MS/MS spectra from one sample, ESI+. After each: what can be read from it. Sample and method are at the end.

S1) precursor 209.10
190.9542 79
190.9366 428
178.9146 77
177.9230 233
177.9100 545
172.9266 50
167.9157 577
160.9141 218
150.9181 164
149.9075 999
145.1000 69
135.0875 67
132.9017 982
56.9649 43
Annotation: Reads as inorganic or metal-containing ion. (p = 0.80). Observed at 10.1 min.

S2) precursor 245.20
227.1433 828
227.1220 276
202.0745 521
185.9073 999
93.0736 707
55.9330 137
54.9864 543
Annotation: Reads as inorganic or metal-containing ion. This scan alone may not settle the call. (p = 0.78). Observed at 10.1 min.

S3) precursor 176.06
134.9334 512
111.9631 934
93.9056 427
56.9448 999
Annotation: Reads as inorganic or metal-containing ion. This scan alone may not settle the call. (p = 0.78). Observed at 10.1 min.

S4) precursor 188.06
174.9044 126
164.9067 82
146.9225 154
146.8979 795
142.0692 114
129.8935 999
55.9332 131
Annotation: Reads as inorganic or metal-containing ion. (p = 0.80). Observed at 10.1 min.

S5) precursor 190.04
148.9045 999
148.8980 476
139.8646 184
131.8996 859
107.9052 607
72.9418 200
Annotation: Reads as inorganic or metal-containing ion. (p = 0.80). Observed at 10.1 min.

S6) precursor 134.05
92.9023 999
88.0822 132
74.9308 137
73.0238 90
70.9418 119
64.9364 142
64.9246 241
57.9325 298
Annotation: Reads as inorganic or metal-containing ion. This scan alone may not settle the call. (p = 0.78). Observed at 10.1 min.

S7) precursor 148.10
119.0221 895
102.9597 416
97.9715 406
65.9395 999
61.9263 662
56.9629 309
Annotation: Reads as inorganic or metal-containing ion. This scan alone may not settle the call. (p = 0.78). Observed at 10.1 min.

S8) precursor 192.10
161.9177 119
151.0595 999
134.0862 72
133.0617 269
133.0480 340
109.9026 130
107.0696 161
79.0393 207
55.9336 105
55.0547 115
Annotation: Reads as inorganic or metal-containing ion. This scan alone may not settle the call. (p = 0.78). Observed at 10.1 min.

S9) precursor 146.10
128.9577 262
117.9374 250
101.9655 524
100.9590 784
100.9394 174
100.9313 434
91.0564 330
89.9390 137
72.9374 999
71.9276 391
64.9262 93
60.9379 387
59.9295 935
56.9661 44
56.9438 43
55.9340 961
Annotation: Reads as inorganic or metal-containing ion. (p = 0.80). Observed at 10.1 min.

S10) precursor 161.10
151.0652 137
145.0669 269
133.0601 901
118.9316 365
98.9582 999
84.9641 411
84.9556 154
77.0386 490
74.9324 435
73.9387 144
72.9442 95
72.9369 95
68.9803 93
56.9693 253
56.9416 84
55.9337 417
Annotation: Reads as inorganic or metal-containing ion. This scan alone may not settle the call. (p = 0.78) The spectrum may be mixed. Observed at 10.1 min.

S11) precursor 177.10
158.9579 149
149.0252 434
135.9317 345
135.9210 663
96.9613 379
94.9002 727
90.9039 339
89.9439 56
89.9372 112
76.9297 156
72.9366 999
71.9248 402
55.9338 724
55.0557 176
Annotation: Reads as inorganic or metal-containing ion. (p = 0.80). Observed at 10.1 min.

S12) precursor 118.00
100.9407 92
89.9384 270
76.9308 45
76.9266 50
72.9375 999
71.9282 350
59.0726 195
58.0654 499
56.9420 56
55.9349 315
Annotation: Reads as inorganic or metal-containing ion. (p = 0.80). Observed at 10.1 min.

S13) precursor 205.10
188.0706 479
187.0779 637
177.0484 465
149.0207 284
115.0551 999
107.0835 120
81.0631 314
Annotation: Reads as inorganic or metal-containing ion. This scan alone may not settle the call. (p = 0.78). Observed at 10.1 min.

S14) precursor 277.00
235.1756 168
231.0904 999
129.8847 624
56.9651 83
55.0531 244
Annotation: Reads as inorganic or metal-containing ion. This scan alone may not settle the call. (p = 0.78). Observed at 10.1 min.

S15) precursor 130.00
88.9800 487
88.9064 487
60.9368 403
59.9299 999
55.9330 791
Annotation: Reads as inorganic or metal-containing ion. This scan alone may not settle the call. (p = 0.78). Observed at 10.1 min.

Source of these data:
Organism: Mus musculus
Instrument: ABI Sciex 5600 TripleTOF
Run details: material: serum; treatment: PCB126; genotype: wild type; chromatography: Reversed phase; ACQUITY UPLC BEH C18 (100 x 2.1mm,1.7um)
Dataset: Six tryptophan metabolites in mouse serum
